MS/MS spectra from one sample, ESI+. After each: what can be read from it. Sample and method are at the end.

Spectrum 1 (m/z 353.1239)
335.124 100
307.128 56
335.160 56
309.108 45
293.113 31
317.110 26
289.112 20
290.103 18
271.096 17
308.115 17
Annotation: Ion formula C17H21O8+; adduct and structure open. This scan alone may not settle the call. Retention 2.9 min.

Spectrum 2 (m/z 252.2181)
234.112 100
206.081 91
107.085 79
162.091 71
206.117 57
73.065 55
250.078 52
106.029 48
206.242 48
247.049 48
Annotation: Best ion formula, uncertain: C12H30NO4+. This scan alone may not settle the call. Retention 4.0 min.

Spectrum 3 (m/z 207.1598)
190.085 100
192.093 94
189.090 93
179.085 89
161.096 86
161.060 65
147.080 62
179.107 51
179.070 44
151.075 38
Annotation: Best ion formula, uncertain: C10H23O4+. This scan alone may not settle the call. Retention 4.1 min.

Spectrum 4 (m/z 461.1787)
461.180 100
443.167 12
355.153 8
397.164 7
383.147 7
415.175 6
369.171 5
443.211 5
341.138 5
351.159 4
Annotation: Best ion formula, uncertain: C24H29O9+. Another ion of the same compound would help confirm this. Retention 5.2 min.
Assigned peaks: 461.180 C24H29O9+ (precursor); 443.167 C24H27O8+ loss of H2O; 415.175 C23H27O7+ loss of CH2O2; 397.164 C23H25O6+ loss of CH2O2 + H2O; 383.147 C22H23O6+ loss of C2H6O3; 355.153 C21H23O5+ loss of C3H6O4; 351.159 C22H23O4+ loss of C2H6O5; 341.138 C20H21O5+ loss of C4H8O4

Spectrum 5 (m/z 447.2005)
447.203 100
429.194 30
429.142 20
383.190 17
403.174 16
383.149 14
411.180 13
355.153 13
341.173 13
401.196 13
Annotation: Ion formula C24H31O8+; adduct and structure open. Retention 5.7 min.
Assigned peaks: 447.203 C24H31O8+ (precursor); 411.180 C24H27O6+ loss of 2 H2O; 403.174 C22H27O7+ loss of C2H4O; 401.196 C23H29O6+ loss of CH2O2; 383.149 C22H23O6+ loss of C2H8O2; 355.153 C21H23O5+ loss of C3H8O3; 341.173 C21H25O4+ loss of C3H6O4

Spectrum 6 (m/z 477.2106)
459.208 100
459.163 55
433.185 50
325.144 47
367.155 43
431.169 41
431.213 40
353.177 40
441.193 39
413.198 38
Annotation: Best ion formula, uncertain: C25H33O9+. This scan alone may not settle the call. Retention 5.8 min.

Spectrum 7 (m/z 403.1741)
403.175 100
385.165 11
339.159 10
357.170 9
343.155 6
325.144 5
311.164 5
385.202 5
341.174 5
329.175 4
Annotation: C22H27O7+; most likely C22H26O7 as [M+H]+. No structure assigned. Retention 5.8 min.
Assigned peaks: 403.175 C22H27O7+ (precursor); 385.165 C22H25O6+ loss of H2O; 357.170 C21H25O5+ loss of CH2O2; 341.174 C21H25O4+ loss of CH2O3; 339.159 C21H23O4+ loss of CH2O2 + H2O; 329.175 C20H25O4+ loss of C2H2O3; 311.164 C20H23O3+ loss of C2H4O4

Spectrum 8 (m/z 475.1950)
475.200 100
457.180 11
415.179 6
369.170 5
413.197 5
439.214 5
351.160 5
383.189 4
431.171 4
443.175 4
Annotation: Unknown. Retention 5.9 min.

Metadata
Source given for the study: environmental samples
Mass spectrometer: Q Exactive
Material: deep seawater dissolved organic matter
Setting: GOSHIP cruise, Pacific, deep water (>500 m)
Title: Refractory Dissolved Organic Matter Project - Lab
Keywords: dissolved organic matter
